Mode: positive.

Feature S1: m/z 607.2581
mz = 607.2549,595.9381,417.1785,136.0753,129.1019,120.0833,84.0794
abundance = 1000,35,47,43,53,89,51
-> Tentative composition C30H38F3N4O4S+. This scan alone may not settle the call. (p = 0.70). Elutes at 3.7 min.
Annotated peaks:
- 120.0833: C5H11FNO+
- 129.1019: C6H13N2O+
- 136.0753: C8H10NO+
- 607.2549: C30H38F3N4O4S+ (precursor)
Candidates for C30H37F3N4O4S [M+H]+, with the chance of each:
- C=CS(=O)(=O)NCC1CCN(C(=O)c2ccc(C(CC3CCCNC3)C(=O)NCc3ccc(C(F)(F)F)cc3)cc2)C1: 14%
- something else: 86%

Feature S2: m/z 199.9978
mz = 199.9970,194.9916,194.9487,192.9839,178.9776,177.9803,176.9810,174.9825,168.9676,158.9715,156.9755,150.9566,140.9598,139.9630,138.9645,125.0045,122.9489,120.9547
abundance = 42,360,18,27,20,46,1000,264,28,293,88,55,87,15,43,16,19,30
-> Likely inorganic or metal-containing ion. (p = 0.80). Elutes at 3.8 min.

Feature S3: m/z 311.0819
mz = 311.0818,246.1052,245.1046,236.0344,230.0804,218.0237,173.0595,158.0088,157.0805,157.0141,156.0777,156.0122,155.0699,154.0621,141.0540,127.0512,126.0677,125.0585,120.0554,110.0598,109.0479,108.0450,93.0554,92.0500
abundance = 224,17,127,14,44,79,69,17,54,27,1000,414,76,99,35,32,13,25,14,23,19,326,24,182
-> [M+H]+ of C12H14N4O4S, probably Sulfadimethoxine, COc1cc(NS(=O)(=O)c2ccc(N)cc2)nc(OC)n1. Likely class: Benzene and substituted derivatives. (p = 0.79). Elutes at 3.8 min.
Annotated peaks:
- 92.0500: C6H6N+ (piece *c1ccc(N)cc1)
- 108.0450: C6H6NO+
- 154.0621: C6H8N3O2+ (piece *Nc1cc(OC)nc(OC)n1)
- 156.0122: C6H6NO2S+ (piece *S(=O)(=O)c1ccc(N)cc1)
- 156.0777: C6H10N3O2+ (piece *Nc1cc(OC)nc(OC)n1)
- 218.0237: C6H8N3O4S+ (piece *S(=O)(=O)Nc1cc(OC)nc(OC)n1)
- 245.1046: C12H13N4O2+ (loss of H2O2S)
- 311.0818: C12H15N4O4S+ (precursor)
Candidates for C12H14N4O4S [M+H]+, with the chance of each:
- Sulfadimethoxine, COc1cc(NS(=O)(=O)c2ccc(N)cc2)nc(OC)n1: 79%
- sulphamoprine, COc1cc(OC)nc(NS(=O)(=O)c2ccc(N)cc2)n1: 9%
- Sulfadoxine, COc1ncnc(NS(=O)(=O)c2ccc(N)cc2)c1OC: 5%
- something else: 7%

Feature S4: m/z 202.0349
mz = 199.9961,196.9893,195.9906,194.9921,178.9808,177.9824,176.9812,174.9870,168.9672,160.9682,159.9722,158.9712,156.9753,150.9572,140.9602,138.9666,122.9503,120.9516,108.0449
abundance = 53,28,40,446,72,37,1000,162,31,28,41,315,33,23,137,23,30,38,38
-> Likely inorganic or metal-containing ion. (p = 0.80). Elutes at 3.8 min.

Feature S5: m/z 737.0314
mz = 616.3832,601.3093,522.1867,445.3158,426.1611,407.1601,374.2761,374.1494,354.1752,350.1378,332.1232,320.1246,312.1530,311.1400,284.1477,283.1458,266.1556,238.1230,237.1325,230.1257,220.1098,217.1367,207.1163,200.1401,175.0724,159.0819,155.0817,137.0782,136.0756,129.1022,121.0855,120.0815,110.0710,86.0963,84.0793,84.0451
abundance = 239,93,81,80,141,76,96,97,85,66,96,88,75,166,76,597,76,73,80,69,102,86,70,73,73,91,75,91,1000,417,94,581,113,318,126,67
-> Fragments with one fitting formula: 120.0815 C8H10N+, 86.0963 C5H12N+, 84.0451 C4H6NO+. Possible markers: 120.0815 (phenylalanine immonium), 86.0963 (leucine or isoleucine immonium). Elutes at 3.8 min.

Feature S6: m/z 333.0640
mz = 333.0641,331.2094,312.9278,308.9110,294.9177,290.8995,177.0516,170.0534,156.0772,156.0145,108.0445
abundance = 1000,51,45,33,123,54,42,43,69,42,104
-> Composition C12H14N4NaO4S+; not identified further. Elutes at 3.8 min.

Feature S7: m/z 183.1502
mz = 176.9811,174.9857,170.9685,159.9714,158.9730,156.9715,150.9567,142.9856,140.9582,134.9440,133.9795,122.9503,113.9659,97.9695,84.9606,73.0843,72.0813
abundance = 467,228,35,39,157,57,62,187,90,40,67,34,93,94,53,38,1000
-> Tentative composition C10H19N2O+. Much of the strong signal is not assigned to this ion. Elutes at 3.6 min.

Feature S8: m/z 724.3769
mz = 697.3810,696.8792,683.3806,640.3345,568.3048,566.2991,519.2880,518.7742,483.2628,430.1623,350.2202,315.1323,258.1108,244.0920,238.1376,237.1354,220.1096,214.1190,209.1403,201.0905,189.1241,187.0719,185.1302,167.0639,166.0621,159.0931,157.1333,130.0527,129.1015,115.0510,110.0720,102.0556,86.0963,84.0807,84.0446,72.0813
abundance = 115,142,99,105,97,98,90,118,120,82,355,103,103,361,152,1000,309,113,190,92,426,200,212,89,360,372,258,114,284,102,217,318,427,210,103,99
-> Fragments with one fitting formula: 102.0556 C4H8NO2+, 86.0963 C5H12N+, 84.0807 C5H10N+, 84.0446 C4H6NO+, 72.0813 C4H10N+. Possible markers: 86.0963 (leucine or isoleucine immonium), 84.0807 (lysine or pipecolate immonium). Elutes at 3.7 min.

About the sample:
Organism or sample type: Mus musculus
Instrument: impact
Preparation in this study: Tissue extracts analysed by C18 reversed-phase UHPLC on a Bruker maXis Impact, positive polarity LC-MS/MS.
Material: vagina
Method: C18 RP-UHPLC positive maXis Impact
Treatment: Trichomonas colonization
Repository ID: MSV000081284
